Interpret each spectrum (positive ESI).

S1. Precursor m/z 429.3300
130.0500 : 100 C5H8NO3+
129.0659 : 52 C5H9N2O2+
165.0913 : 49 C10H13O2+
147.0765 : 38 C5H11N2O3+
99.0442 : 26 C5H7O2+
93.0701 : 24 C7H9+
193.1225 : 24 C12H17O2+
84.0447 : 22 C4H6NO+
95.0857 : 20 C7H11+
81.0701 : 18 C6H9+
107.0857 : 15 C8H11+
151.0758 : 15 C9H11O2+
83.0606 : 14 C4H7N2+
109.1013 : 13 C8H13+
133.0650 : 12 C9H9O+
71.0495 : 12 C4H7O+
125.0963 : 12 C8H13O+
69.0703 : 11 C5H9+
411.3260 : 11
59.0497 : 11 C3H7O+
121.1014 : 11 C9H13+
149.0600 : 10 C9H9O2+
Best ion formula, uncertain: C23H45N2O5+. This scan alone may not settle the call. Confidence 0.66. tR 3.8 min.

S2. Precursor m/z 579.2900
155.0106 : 100 C3H8O5P+
337.2736 : 51 C21H37O3+
89.0598 : 42 C4H9O2+
227.1280 : 40 C12H19O4+
95.0857 : 39 C7H11+
81.0701 : 39 C6H9+
98.9843 : 39 H4O4P+
67.0547 : 30 C5H7+
125.0962 : 29 C8H13O+
109.1013 : 26 C8H13+
189.1126 : 25 C9H17O4+
133.0862 : 23 C6H13O3+
83.0858 : 20 C6H11+
107.0856 : 20 C8H11+
97.1013 : 19 C7H13+
263.2377 : 18 C18H31O+
93.0700 : 15 C7H9+
121.1012 : 15 C9H13+
57.0704 : 14 C4H9+
69.0704 : 13 C5H9+
245.1378 : 13 C12H21O5+
177.1129 : 12 C8H17O4+
Best ion formula, uncertain: C27H48O11P+. Class: Glycerophospholipids. Confidence 0.81. tR 3.9 min.

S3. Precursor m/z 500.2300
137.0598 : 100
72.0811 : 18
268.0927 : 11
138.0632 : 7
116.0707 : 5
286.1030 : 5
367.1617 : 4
Fragments with one fitting formula: 116.0707 C5H10NO2+, 72.0811 C4H10N+. tR 1.6 min.

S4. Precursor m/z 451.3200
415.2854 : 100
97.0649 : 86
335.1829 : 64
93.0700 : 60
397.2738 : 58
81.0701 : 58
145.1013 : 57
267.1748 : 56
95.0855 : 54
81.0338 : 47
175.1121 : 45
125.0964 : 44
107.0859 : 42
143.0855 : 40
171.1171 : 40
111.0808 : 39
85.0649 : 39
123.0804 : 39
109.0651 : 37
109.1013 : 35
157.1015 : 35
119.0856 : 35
Fragments with one fitting formula: 171.1171 C13H15+, 157.1015 C12H13+, 145.1013 C11H13+, 143.0855 C11H11+, 125.0964 C8H13O+, 119.0856 C9H11+, 111.0808 C7H11O+, 109.1013 C8H13+, 109.0651 C7H9O+, 107.0859 C8H11+, 95.0855 C7H11+, 93.0700 C7H9+, 81.0701 C6H9+, 81.0338 C5H5O+. tR 2.7 min.

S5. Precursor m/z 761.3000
285.1235 : 100 C16H17N2O3+
299.1382 : 72 C17H19N2O3+
241.1338 : 57 C15H17N2O+
267.1124 : 42 C16H15N2O2+
227.1180 : 31 C14H15N2O+
475.1707 : 25 C23H27N2O9+
282.1114 : 23
287.1385 : 16 C16H19N2O3+
239.1186 : 15 C15H15N2O+
286.1265 : 15
281.1281 : 14 C17H17N2O2+
269.1287 : 8 C16H17N2O2+
225.1028 : 8 C14H13N2O+
300.1417 : 8
97.0285 : 7 C5H5O2+
242.1367 : 7
95.0493 : 6 C6H7O+
761.3107 : 6 C39H45N4O12+ precursor
472.2009 : 6 C31H26N3O2+
147.1168 : 5 C11H15+
568.2431 : 5 C33H34N3O6+ (loss of C6H11NO6)
174.0908 : 5 C11H12NO+
Ion C39H45N4O12+, likely [M+H]+ of C39H44N4O12; structure open. Class: Tetrapyrroles and derivatives. Confidence 0.93. tR 2.8 min.
Chance of each structure for C39H44N4O12 [M+H]+: 23% mono(glucosyluronic acid)bilirubin, C=CC1=C(C)C(=Cc2[nH]c(Cc3[nH]c(C=C4NC(=O)C(C)=C4C=C)c(C)c3CCC(=O)OC3OC(C(=O)O)C(O)C(O)C3O)c(CCC(=O)O)c2C)NC1=O | 23% Bilirubin glucuronide, C=CC1=C(C)C(=Cc2[nH]c(Cc3[nH]c(C=C4NC(=O)C(C)=C4C=C)c(C)c3CCC(=O)O)c(CCC(=O)OC3OC(C(=O)O)C(O)C(O)C3O)c2C)NC1=O | 3% C=CC1=C(C)C(=Cc2[nH]c(Cc3[nH]c(C=C4NC(=O)C(C)=C4C=C)c(C)c3CCC(=O)OC3C(O)C(O)OC(C(=O)O)C3O)c(CCC(=O)O)c2C)NC1=O | 3% C=CC1=C(C)C(=O)NC1=Cc1[nH]c(Cc2[nH]c(C=C3N=C(OC(=O)C4OC(O)C(O)C(O)C4O)C(C=C)=C3C)c(C)c2CCC(=O)O)c(CCC(=O)O)c1C | 48% none of these

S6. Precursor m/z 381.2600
381.2628 : 100 C20H38NaO5+ precursor
85.0286 : 32 C4H5O2+
69.0703 : 21 C5H9+
109.1013 : 10 C8H13+
95.0857 : 9 C7H11+
60.0813 : 8
123.1170 : 8 C9H15+
81.0701 : 7 C6H9+
107.0856 : 5 C8H11+
299.1388 : 5
93.0700 : 5 C7H9+
83.0857 : 4 C6H11+
97.1013 : 4 C7H13+
149.0597 : 4 C9H9O2+
193.1229 : 4 C12H17O2+ (loss of C8H21NaO3)
125.0964 : 3 C8H13O+
121.1014 : 3 C9H13+
133.1012 : 3 C10H13+
109.0648 : 3 C7H9O+
159.1172 : 3 C12H15+
99.0443 : 3 C5H7O2+
119.0859 : 3 C9H11+
Ion C20H38NaO5+, likely [M+Na]+ of C20H38O5; structure open. This ion alone may not settle the call. Confidence 0.77. tR 3.5 min.

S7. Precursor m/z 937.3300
475.1721 : 100
241.1339 : 71 C15H17N2O+
299.1388 : 59 C17H19N2O3+
476.1760 : 21
457.1622 : 15
242.1366 : 12
300.1420 : 8
301.1528 : 6
458.1627 : 3
227.1183 : 3
[M+H]+ of C45H52N4O18; a weak lead is Bilirubin diglucuronide, C=CC1=C(C)C(=Cc2[nH]c(Cc3[nH]c(C=C4NC(=O)C(C)=C4C=C)c(C)c3CCC(=O)OC3OC(C(=O)O)C(O)C(O)C3O)c(CCC(=O)OC3OC(C(=O)O)C(O)C(O)C3O)c2C)NC1=O or something close to it. Class: Tetrapyrroles and derivatives. Confidence 0.52. tR 3.0 min.
Chance of each structure for C45H52N4O18 [M+H]+: 30% Bilirubin diglucuronide, C=CC1=C(C)C(=Cc2[nH]c(Cc3[nH]c(C=C4NC(=O)C(C)=C4C=C)c(C)c3CCC(=O)OC3OC(C(=O)O)C(O)C(O)C3O)c(CCC(=O)OC3OC(C(=O)O)C(O)C(O)C3O)c2C)NC1=O | 4% C=CC1=C(C)C(OC(=O)C2OC(O)C(O)C(O)C2O)=NC1=Cc1[nH]c(Cc2[nH]c(C=C3N=C(OC(=O)C4OC(O)C(O)C(O)C4O)C(C=C)=C3C)c(C)c2CCC(=O)O)c(CCC(=O)O)c1C | 66% none of these

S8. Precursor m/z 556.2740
181.0497 : 100
556.2749 : 97 C26H39N5NaO7+ precursor
459.2219 : 29
362.1680 : 14
182.0528 : 10
138.0529 : 9 C5H9NNaO2+
460.2271 : 8
316.1628 : 7
84.0810 : 6 C5H10N+
199.0600 : 6
235.1052 : 6
155.0709 : 6 C8H11O3+
151.0392 : 6 C8H7O3+
325.0913 : 5 C14H14N4NaO4+
249.0846 : 5
230.0907 : 4 C10H13N3NaO2+
140.0681 : 4 C5H11NNaO2+
130.0863 : 3
70.0656 : 3
219.1021 : 3
363.1714 : 3
459.3235 : 3
Ion C26H39N5NaO7+, likely [M+Na]+ of C26H39N5O7; structure open. Class: Polypeptides. This scan alone may not settle the call. Confidence 0.86. tR 2.0 min.
Chance of each structure for C26H39N5O7 [M+Na]+: 7% CCC(C)C(NC(=O)C1CCCN1C(=O)C1CCC(=O)N1)C(=O)N1CCCC1C(=O)N1CCCC1C(=O)O (in silico) | 3% CC(C)CC(NC(=O)C1CCCN1C(=O)C1CCC(=O)N1)C(=O)N1CCCC1C(=O)N1CCCC1C(=O)O (in silico) | 90% none of these

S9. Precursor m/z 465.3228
227.1274 : 100 C12H19O4+
245.1381 : 73 C12H21O5+
125.0962 : 64 C8H13O+
431.2273 : 59
411.2901 : 57 C27H39O3+ (loss of 3 H2O)
139.0754 : 57 C8H11O2+
95.0856 : 55 C7H11+
189.1120 : 46 C9H17O4+
126.0221 : 42
97.0649 : 41 C6H9O+
109.1013 : 40 C8H13+
213.1115 : 39 C11H17O4+
81.0701 : 36 C6H9+
267.1752 : 36
167.0703 : 36 C9H11O3+
83.0857 : 36 C6H11+
107.0856 : 35 C8H11+
145.1013 : 35 C11H13+
393.2788 : 35 C27H37O2+ (loss of H8O4)
97.1012 : 32 C7H13+
93.0700 : 31 C7H9+
353.2479 : 31 C24H33O2+ (loss of C3H12O4)
Tentatively Ecdysone, CC(C(O)CCC(C)(C)O)C1CCC2(O)C3=CC(=O)C4CC(O)C(O)CC4(C)C3CCC12C (C27H44O6, [M+H]+). Class: Steroids and steroid derivatives. Confidence 0.56. tR 2.8 min.
Chance of each structure for C27H44O6 [M+H]+: 56% Ecdysone, CC(C(O)CCC(C)(C)O)C1CCC2(O)C3=CC(=O)C4CC(O)C(O)CC4(C)C3CCC12C | 44% none of these

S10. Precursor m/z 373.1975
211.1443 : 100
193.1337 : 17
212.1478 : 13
Losses from the precursor: C6H10O5 to 211.1443, C6H12O6 to 193.1337. Tentative formulas, best first: C18H33N2O2S2+ (88% of fragment height). tR 1.5 min.

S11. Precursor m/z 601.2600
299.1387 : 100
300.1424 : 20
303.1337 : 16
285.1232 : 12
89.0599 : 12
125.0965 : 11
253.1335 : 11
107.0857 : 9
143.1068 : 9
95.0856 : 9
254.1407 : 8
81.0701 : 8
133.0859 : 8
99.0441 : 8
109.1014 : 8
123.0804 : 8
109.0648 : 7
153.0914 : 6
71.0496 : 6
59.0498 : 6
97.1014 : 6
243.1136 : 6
Fragments with one fitting formula: 125.0965 C8H13O+, 109.1014 C8H13+, 107.0857 C8H11+, 97.1014 C7H13+, 95.0856 C7H11+, 89.0599 C4H9O2+, 81.0701 C6H9+, 71.0496 C4H7O+, 59.0498 C3H7O+. tR 3.2 min.

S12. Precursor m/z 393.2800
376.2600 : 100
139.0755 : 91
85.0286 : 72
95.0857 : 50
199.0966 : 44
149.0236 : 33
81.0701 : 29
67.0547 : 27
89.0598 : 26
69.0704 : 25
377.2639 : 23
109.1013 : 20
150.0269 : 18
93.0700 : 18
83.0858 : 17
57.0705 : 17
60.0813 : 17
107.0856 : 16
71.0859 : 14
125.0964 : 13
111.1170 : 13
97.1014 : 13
Fragments with one fitting formula: 111.1170 C8H15+, 109.1013 C8H13+, 107.0856 C8H11+, 97.1014 C7H13+, 95.0857 C7H11+, 93.0700 C7H9+, 89.0598 C4H9O2+, 85.0286 C4H5O2+, 83.0858 C6H11+, 81.0701 C6H9+, 71.0859 C5H11+, 69.0704 C5H9+, 67.0547 C5H7+, 60.0813 C3H10N+, 57.0705 C4H9+. Commonly read as 89.0598 (polyethylene glycol unit), 85.0286 (the acylcarnitine marker), though other structures fit. tR 3.6 min.

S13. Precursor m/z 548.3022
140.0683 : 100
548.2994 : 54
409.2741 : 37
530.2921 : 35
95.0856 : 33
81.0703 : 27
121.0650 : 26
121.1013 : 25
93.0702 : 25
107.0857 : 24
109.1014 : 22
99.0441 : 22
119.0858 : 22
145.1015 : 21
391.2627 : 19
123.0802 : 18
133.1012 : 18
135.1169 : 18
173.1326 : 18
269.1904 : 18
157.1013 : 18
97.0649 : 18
Losses from the precursor: H2O to 530.2921. Tentative formulas, best first: C28H47NNaO6S+ (100% of fragment height). The first would be C28H47NO6S as [M+Na]+. If C28H47NNaO6S+: assigned ions: 530.2921 C28H45NNaO5S+, 173.1326 C13H17+, 157.1013 C12H13+, 145.1015 C11H13+, 140.0683 C5H11NNaO2+, 135.1169 C10H15+, 133.1012 C10H13+, 123.0802 C8H11O+, 121.1013 C9H13+, 121.0650 C8H9O+, 119.0858 C9H11+, 109.1014 C8H13+, 107.0857 C8H11+, 99.0441 C5H7O2+, 97.0649 C6H9O+, 95.0856 C7H11+, 93.0702 C7H9+, 81.0703 C6H9+. tR 3.0 min.

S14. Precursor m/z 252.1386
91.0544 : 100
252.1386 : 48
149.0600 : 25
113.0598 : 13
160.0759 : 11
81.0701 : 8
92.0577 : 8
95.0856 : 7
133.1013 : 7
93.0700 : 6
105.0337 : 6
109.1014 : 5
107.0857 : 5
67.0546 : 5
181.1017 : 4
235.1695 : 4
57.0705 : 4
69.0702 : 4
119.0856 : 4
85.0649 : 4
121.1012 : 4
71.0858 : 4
Tentative formulas, best first: C17H18NO+ (77% of fragment height). The first would be C17H17NO as [M+H]+. If C17H18NO+: peaks explained: 181.1017 C14H13+, 160.0759 C10H10NO+, 133.1013 C10H13+, 109.1014 C8H13+, 107.0857 C8H11+, 105.0337 C7H5O+, 95.0856 C7H11+, 93.0700 C7H9+, 91.0544 C7H7+, 81.0701 C6H9+, 67.0546 C5H7+, 57.0705 C4H9+. tR 3.3 min.

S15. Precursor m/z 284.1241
116.0707 : 100 C5H10NO2+ (loss of C7H8N2O3)
70.0655 : 40 C4H8N+
89.0599 : 27 C4H9O2+ (loss of C8H9N3O3)
173.0923 : 16 C7H13N2O3+ (loss of C5H5NO2)
133.0861 : 15 C6H13O3+ (loss of C6H5N3O2)
84.0446 : 12 C4H6NO+
239.1489 : 8
169.0610 : 7 C7H9N2O3+ (loss of C5H9NO2)
141.0659 : 7 C6H9N2O2+ (loss of C6H9NO3)
117.0740 : 6
73.0288 : 3
[M+H]+ of C12H17N3O5; a weak lead is O=C1CCC(C(=O)NCC(=O)N2CCCC2C(=O)O)N1 or something close to it. Confidence 0.62. tR 0.6 min.
Chance of each structure for C12H17N3O5 [M+H]+: 62% O=C1CCC(C(=O)NCC(=O)N2CCCC2C(=O)O)N1 | 5% Cyclopetide 2, O=C(O)CCC1N=C(O)C2CCCN2C(=O)CN=C1O | 33% none of these

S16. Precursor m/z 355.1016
355.1006 : 100 C14H20NaO9+ precursor
140.0683 : 86
89.0599 : 77 C4H9O2+
73.0287 : 69 C3H5O2+
116.0709 : 58
133.0864 : 38 C6H13O3+
192.0395 : 11 C8H9NaO4+•
84.0447 : 8
157.0840 : 7 C6H14NaO3+ (loss of C8H6O6)
177.1123 : 5 C8H17O4+ (loss of C6H3NaO5)
161.0960 : 5 C11H13O+ (loss of C3H7NaO8)
70.0655 : 4
139.9062 : 4
95.8895 : 4
120.9966 : 4
Best ion formula, uncertain: C14H20NaO9+. Confidence 0.58. tR 0.8 min.
Chance of each structure for C14H20O9 [M+Na]+: 24% Koaburaside, COc1cc(OC2OC(CO)C(O)C(O)C2O)cc(OC)c1O | 6% Leonuriside A, COc1cc(O)cc(OC)c1OC1OC(CO)C(O)C(O)C1O | 70% none of these

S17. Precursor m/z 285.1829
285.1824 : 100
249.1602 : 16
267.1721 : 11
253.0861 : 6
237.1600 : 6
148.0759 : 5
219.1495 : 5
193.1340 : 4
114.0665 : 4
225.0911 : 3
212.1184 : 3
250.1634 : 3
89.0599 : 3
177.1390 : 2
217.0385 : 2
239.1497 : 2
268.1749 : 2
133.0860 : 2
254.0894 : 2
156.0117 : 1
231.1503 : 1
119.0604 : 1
Losses from the precursor: H2O to 267.1721. Fragments with one fitting formula: 89.0599 C4H9O2+. Commonly read as 89.0599 (polyethylene glycol unit), though other structures fit. tR 1.7 min.

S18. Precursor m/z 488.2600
230.1391 : 100 C11H20NO4+
213.1232 : 71 C10H17N2O3+
309.1804 : 63 C16H25N2O4+ (loss of C6H13NO5)
140.0684 : 52
212.1288 : 50 C11H18NO3+
452.2387 : 50 C22H34N3O7+ (loss of 2 H2O)
404.2188 : 44 C21H30N3O5+ (loss of CH8O4)
261.1598 : 43 C15H21N2O2+
209.0812 : 41 C11H13O4+
70.0655 : 38 C4H8N+
194.1180 : 35 C11H16NO2+
183.0654 : 32 C9H11O4+
291.1704 : 30 C16H23N2O3+ (loss of C6H15NO6)
434.2283 : 26 C22H32N3O6+ (loss of 3 H2O)
164.1072 : 24 C10H14NO+
453.2422 : 22
86.0967 : 20 C5H12N+
116.0706 : 17 C5H10NO2+
149.0600 : 16 C9H9O2+
155.0707 : 16 C8H11O3+
231.1425 : 16
123.0443 : 16 C7H7O2+
Ion C22H38N3O9+, likely [M+H]+ of C22H37N3O9; structure open. Confidence 0.90. tR 1.6 min.
Chance of each structure for C22H37N3O9 [M+H]+: 10% CC(C)CC(NCC(=O)C(O)C(O)C(O)CO)C(=O)N1CCCC1C(=O)N1CCCC1C(=O)O (in silico) | 6% CCC(C)C(NCC(=O)C(O)C(O)C(O)CO)C(=O)N1CCCC1C(=O)N1CCCC1C(=O)O (in silico) | 84% none of these

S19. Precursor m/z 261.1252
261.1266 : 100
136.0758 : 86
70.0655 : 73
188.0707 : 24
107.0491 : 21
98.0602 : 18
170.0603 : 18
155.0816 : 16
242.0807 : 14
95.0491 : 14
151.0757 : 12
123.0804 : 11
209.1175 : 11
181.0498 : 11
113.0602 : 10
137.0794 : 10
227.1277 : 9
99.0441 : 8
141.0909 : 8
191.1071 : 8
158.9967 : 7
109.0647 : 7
Fragments with one fitting formula: 113.0602 C6H9O2+, 70.0655 C4H8N+. Commonly read as 70.0655 (proline immonium), though other structures fit. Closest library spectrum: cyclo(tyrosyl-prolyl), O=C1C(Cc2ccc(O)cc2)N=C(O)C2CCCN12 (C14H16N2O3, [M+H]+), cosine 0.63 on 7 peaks; too weak to name it. tR 1.6 min.

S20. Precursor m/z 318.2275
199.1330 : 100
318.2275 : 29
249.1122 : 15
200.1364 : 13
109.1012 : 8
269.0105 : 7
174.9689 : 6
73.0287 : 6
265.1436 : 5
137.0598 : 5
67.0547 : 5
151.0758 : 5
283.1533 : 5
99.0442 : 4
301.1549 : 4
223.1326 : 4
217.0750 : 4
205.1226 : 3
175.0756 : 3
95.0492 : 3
Fragments with one fitting formula: 109.1012 C8H13+, 73.0287 C3H5O2+. Tentative formulas, best first: C16H32NO5+ (58% of fragment height). tR 2.0 min.

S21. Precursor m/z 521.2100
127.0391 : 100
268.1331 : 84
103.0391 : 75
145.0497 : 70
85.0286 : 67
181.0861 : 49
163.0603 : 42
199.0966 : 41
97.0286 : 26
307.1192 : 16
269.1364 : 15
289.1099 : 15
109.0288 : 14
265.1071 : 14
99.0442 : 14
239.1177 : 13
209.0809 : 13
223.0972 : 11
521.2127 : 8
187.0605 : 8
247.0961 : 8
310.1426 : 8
Fragments with one fitting formula: 109.0288 C6H5O2+, 103.0391 C4H7O3+, 85.0286 C4H5O2+. Tentative formulas, best first: C29H33N2O5S+ (100% of fragment height). tR 1.8 min.

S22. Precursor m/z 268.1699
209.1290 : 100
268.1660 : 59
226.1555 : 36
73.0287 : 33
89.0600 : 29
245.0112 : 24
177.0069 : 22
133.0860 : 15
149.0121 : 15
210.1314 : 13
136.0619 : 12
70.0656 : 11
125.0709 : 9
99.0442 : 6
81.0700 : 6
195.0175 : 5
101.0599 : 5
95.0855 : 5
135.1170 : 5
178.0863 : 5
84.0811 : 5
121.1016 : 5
Fragments with one fitting formula: 95.0855 C7H11+, 89.0600 C4H9O2+, 81.0700 C6H9+, 70.0656 C4H8N+. Commonly read as 89.0600 (polyethylene glycol unit), though other structures fit. tR 1.4 min.

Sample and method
Species: Homo sapiens
Acquired on: Q Exactive
Study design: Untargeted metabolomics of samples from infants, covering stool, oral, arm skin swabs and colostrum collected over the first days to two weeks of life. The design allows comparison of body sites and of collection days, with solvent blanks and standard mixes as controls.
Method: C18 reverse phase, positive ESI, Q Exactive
Extract: ethanol-water (9:1)
Material: feces
Time: day 6
Repository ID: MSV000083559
